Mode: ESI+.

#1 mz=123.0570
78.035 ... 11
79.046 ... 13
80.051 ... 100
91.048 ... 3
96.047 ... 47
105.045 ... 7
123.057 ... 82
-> Mass differences fit HCN to 96.047, HNCO to 80.051, CH3NO to 78.035. Low-mass fragments fit 80.051 C5H6N+, 78.035 C5H4N+. RT = 100 s

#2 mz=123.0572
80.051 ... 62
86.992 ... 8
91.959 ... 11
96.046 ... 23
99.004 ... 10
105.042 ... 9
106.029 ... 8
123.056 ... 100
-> Mass differences fit HCN to 96.046, HNCO to 80.051. Low-mass fragments fit 96.046 C5H6NO+, 80.051 C5H6N+. RT = 99 s

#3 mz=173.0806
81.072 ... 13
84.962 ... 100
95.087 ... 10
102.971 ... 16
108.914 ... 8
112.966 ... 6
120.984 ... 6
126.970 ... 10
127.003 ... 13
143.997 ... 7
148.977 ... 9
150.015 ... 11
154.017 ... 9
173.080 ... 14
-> Likely inorganic or metal-containing ion. RT = 89 s

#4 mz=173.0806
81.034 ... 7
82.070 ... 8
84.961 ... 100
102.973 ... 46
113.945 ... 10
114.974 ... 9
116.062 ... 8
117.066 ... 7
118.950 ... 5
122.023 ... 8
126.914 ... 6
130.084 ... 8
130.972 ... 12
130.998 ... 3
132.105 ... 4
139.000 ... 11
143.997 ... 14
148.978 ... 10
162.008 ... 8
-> Tentative composition C8H13O4+. This scan alone may not settle the call. Much of the strong signal is not assigned to this ion. RT = 88 s

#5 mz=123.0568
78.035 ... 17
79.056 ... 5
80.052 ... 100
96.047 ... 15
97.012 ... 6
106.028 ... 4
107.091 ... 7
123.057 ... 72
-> Mass differences fit HNCO to 80.052, CH3NO to 78.035. Low-mass fragments fit 79.056 C6H7+, 78.035 C5H4N+. RT = 94 s

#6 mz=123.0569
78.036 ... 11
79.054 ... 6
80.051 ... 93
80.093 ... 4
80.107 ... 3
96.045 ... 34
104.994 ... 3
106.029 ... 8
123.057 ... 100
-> Mass differences fit HCN to 96.045, HNCO to 80.051, CH3NO to 78.036. Low-mass fragments fit 80.051 C5H6N+. RT = 87 s

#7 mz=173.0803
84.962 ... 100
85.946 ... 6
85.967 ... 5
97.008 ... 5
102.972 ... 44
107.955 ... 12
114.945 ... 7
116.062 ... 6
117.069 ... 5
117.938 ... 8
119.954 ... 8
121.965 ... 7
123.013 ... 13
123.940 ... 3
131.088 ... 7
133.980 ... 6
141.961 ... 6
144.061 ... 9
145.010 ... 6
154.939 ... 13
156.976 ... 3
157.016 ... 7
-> Tentative composition C8H13O4+. This scan alone may not settle the call. Much of the strong signal is not assigned to this ion. RT = 85 s

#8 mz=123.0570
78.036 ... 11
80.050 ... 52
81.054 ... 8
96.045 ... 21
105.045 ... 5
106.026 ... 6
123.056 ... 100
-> Mass differences fit H2O to 105.045, HCN to 96.045, HNCO to 80.050, CH3NO to 78.036. Low-mass fragments fit 80.050 C5H6N+. RT = 84 s

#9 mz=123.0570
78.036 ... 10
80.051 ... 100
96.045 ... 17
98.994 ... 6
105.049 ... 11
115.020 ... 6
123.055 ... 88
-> Mass differences fit HCN to 96.045, HNCO to 80.051, CH3NO to 78.036. RT = 89 s

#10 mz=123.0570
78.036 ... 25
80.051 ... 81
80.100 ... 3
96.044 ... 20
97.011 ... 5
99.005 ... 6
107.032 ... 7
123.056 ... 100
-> Mass differences fit HNCO to 80.051, CH3NO to 78.036. Low-mass fragments fit 80.051 C5H6N+. RT = 96 s

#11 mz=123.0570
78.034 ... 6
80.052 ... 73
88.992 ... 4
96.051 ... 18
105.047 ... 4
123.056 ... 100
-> Mass differences fit HNCO to 80.052. Low-mass fragments fit 78.034 C5H4N+. RT = 90 s

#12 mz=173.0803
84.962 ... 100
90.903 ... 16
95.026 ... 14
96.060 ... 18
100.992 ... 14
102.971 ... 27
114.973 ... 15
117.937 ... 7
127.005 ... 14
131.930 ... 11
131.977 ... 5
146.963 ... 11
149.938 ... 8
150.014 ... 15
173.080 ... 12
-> Tentative composition C8H13O4+. This scan alone may not settle the call. Much of the strong signal is not assigned to this ion. RT = 83 s

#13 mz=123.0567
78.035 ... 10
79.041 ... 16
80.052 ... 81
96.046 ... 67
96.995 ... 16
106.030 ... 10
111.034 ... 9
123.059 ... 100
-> Mass differences fit NH3 to 106.030, HCN to 96.046, CH3NO to 78.035. RT = 86 s

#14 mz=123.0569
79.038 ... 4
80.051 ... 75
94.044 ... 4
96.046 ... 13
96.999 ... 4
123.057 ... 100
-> Mass differences fit HCN to 96.046, HNCO to 80.051. RT = 95 s

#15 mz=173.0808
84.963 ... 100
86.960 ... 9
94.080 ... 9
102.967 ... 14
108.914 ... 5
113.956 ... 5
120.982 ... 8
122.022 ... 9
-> Tentative composition C8H13O4+. This scan alone may not settle the call. Much of the strong signal is not assigned to this ion. RT = 82 s

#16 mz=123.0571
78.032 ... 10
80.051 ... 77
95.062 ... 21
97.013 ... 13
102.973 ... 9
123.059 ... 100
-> Mass differences fit CO to 95.062, HNCO to 80.051. Low-mass fragments fit 95.062 C5H7N2+. RT = 91 s

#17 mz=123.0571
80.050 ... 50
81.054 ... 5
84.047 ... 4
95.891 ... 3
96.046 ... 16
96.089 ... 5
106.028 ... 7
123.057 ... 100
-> Mass differences fit HCN to 96.046, HNCO to 80.050. Low-mass fragments fit 96.046 C5H6NO+, 80.050 C5H6N+. RT = 101 s

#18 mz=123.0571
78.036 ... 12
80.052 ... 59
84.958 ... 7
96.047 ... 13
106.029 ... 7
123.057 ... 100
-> Mass differences fit HCN to 96.047, HNCO to 80.052, CH3NO to 78.036. RT = 92 s

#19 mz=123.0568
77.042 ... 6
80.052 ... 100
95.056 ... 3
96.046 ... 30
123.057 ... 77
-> Tentative composition C6H7N2O+. This scan alone may not settle the call. Much of the strong signal is not assigned to this ion. RT = 83 s

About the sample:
Organism: Mus musculus
MS platform: maXis
Sample: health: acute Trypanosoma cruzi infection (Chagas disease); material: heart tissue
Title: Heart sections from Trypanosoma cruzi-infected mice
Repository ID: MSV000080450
